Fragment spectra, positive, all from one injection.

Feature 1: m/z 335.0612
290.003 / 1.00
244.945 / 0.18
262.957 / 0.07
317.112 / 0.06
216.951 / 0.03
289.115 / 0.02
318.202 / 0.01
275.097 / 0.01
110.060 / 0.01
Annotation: Unknown. Retention time: 1.5 min.

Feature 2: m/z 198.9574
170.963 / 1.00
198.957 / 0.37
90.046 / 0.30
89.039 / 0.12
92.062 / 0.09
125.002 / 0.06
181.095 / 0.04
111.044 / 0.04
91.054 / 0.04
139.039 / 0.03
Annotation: Unassigned. Retention time: 0.9 min.

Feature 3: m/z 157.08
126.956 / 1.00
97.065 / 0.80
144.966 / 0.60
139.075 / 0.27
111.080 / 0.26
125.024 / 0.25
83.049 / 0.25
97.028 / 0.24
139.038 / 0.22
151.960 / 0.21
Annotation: Unassigned. Retention time: 2.1 min.

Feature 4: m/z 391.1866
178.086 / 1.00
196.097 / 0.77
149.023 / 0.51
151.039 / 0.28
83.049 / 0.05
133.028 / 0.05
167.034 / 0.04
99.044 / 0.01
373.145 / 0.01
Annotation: The ion at 196.097 would be the monomer if this is a proton-bound dimer. By mass alone: 83.049 C5H7O+. Retention time: 1.8 min.

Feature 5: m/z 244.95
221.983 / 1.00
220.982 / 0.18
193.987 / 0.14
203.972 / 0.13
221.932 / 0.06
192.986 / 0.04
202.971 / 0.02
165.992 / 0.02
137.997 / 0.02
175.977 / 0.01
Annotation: Reads as inorganic or metal-containing ion. (p = 0.80). Retention time: 0.6 min.

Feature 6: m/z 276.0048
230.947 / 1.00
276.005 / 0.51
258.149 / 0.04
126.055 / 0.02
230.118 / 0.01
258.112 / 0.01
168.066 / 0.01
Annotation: Not annotated. Retention time: 2.0 min.

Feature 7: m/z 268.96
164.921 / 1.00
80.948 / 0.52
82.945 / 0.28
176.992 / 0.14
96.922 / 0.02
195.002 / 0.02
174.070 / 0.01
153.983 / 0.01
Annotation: Reads as inorganic or metal-containing ion. (p = 0.80). Retention time: 0.6 min.

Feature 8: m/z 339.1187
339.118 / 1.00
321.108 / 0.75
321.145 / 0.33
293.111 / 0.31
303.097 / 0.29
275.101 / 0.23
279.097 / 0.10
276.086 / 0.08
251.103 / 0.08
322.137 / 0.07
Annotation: No annotation. Retention time: 1.8 min.

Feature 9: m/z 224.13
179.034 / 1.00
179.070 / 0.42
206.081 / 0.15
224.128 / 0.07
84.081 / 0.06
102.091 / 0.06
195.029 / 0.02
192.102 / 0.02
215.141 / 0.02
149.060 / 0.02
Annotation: By mass alone: 102.091 C5H12NO+, 84.081 C5H10N+. Retention time: 2.0 min.

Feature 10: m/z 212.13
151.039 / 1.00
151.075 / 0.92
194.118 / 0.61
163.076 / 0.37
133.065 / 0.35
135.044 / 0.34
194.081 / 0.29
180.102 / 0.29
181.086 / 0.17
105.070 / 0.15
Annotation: By mass alone: 105.070 C8H9+. Retention time: 2.3 min.

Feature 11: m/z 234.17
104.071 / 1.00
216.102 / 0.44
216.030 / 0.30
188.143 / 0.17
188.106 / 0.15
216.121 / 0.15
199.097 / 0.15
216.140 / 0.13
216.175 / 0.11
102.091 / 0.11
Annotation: By mass alone: 104.071 C4H10NO2+, 102.091 C5H12NO+. Retention time: 3.1 min.

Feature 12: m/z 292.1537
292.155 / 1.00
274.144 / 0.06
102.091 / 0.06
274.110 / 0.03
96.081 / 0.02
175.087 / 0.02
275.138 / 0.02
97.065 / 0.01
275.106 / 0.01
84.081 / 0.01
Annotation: By mass alone: 102.091 C5H12NO+, 97.065 C6H9O+, 96.081 C6H10N+, 84.081 C5H10N+. Often a marker: 84.081 (lysine or pipecolate immonium); isomers are possible. Retention time: 2.3 min.

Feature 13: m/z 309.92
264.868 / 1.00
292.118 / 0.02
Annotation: Reads as inorganic or metal-containing ion. (p = 0.80). Retention time: 3.0 min.

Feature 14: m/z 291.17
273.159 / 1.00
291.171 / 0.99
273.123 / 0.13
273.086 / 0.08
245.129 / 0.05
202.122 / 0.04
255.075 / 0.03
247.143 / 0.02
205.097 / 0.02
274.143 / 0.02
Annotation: Not annotated. Retention time: 2.1 min.

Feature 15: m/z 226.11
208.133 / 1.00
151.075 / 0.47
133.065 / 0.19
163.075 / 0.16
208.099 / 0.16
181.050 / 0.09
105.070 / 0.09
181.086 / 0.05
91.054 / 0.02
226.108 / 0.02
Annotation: By mass alone: 105.070 C8H9+. Retention time: 1.0 min.

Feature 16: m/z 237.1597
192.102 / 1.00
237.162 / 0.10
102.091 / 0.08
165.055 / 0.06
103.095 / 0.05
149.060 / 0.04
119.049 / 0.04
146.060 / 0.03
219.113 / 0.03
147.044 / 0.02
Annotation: By mass alone: 102.091 C5H12NO+. Retention time: 0.7 min.

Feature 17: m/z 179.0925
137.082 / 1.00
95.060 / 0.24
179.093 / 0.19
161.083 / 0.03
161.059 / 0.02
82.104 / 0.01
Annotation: By mass alone: 137.082 C6H9N4+, 95.060 C5H7N2+. Retention time: 0.5 min.

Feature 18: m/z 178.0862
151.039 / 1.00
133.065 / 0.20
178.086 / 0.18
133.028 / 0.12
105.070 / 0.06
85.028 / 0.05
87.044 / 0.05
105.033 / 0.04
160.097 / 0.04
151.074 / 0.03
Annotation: By mass alone: 105.070 C8H9+, 85.028 C4H5O2+. Retention time: 0.9 min.

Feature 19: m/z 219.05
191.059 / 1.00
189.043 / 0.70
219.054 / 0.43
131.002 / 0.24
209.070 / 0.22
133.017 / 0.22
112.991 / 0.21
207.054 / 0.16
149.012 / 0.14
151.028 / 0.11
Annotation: Unknown. Retention time: 2.0 min.

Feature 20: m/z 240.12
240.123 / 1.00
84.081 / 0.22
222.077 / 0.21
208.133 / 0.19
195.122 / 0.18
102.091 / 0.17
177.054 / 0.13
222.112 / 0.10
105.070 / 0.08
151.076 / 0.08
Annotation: By mass alone: 102.091 C5H12NO+, 84.081 C5H10N+. Often a marker: 84.081 (lysine or pipecolate immonium); isomers are possible. Retention time: 0.8 min.

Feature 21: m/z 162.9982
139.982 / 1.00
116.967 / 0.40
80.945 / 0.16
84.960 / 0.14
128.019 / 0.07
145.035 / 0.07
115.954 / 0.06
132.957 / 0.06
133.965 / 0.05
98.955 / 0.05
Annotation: Reads as inorganic or metal-containing ion. (p = 0.80). Retention time: 0.5 min.

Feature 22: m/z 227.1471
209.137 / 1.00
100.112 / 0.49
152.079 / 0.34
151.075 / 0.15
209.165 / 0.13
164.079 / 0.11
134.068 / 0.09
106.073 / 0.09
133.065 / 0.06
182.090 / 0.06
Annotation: Ion formula C12H20NO3+; adduct and structure open. The selected precursor is its M+1 isotope peak. Retention time: 0.8 min.

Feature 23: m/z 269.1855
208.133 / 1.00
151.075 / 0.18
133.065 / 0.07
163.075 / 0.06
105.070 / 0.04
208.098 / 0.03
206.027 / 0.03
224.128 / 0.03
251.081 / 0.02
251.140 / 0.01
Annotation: No annotation. Retention time: 1.9 min.

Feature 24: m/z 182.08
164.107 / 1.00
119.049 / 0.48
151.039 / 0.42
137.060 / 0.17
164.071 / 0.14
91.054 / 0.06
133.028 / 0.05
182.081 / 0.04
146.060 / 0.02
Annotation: By mass alone: 91.054 C7H7+. Retention time: 1.6 min.

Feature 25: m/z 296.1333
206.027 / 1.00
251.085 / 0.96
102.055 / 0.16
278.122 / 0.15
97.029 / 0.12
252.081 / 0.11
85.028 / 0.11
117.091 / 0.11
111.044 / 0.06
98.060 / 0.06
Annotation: By mass alone: 117.091 C6H13O2+, 111.044 C6H7O2+, 102.055 C4H8NO2+, 98.060 C5H8NO+, 97.029 C5H5O2+, 85.028 C4H5O2+. Retention time: 0.9 min.

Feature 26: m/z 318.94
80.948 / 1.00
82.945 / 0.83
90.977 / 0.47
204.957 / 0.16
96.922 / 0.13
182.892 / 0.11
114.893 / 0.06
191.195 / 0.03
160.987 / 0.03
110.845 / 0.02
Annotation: Reads as inorganic or metal-containing ion. (p = 0.80). Retention time: 0.6 min.

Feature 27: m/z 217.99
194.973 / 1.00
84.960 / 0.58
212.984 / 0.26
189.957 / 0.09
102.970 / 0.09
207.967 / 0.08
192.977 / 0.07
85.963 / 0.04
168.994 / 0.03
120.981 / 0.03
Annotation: Reads as inorganic or metal-containing ion. (p = 0.80). Retention time: 0.6 min.

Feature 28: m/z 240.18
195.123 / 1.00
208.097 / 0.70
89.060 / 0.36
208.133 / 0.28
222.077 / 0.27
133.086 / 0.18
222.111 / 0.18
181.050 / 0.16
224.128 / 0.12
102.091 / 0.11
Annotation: Not annotated. Retention time: 1.0 min.

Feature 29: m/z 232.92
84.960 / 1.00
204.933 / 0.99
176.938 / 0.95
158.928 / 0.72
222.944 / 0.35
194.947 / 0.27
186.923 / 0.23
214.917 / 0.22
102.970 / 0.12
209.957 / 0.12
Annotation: Reads as inorganic or metal-containing ion. (p = 0.80). Retention time: 0.6 min.

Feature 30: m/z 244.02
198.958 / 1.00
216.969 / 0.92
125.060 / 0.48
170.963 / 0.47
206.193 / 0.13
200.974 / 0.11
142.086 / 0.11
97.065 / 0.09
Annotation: Reads as inorganic or metal-containing ion. (p = 0.65). Retention time: 1.5 min.

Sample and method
Source given for the study: environmental samples
MS platform: Q Exactive
Preparation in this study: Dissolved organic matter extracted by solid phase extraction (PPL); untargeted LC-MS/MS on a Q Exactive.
Extract: solid phase extraction PPL
Setting: coral reef incubation experiment
Material: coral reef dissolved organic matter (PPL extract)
Title: Coral reef DOM - REACTOME Hawaii 2017
Repository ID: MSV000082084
